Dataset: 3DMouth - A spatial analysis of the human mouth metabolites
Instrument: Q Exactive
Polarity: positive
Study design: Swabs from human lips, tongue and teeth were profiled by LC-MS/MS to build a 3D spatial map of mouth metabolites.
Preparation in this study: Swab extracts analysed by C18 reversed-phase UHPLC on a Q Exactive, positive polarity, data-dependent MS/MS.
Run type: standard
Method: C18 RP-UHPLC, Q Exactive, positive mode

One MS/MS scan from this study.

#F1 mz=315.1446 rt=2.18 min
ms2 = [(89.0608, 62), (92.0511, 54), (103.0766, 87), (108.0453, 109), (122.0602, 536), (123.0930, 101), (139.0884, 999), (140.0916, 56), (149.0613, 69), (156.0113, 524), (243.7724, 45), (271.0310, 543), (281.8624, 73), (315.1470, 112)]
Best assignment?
By mass alone: 123.0930 C7H11N2+, 89.0608 C4H9O2+.
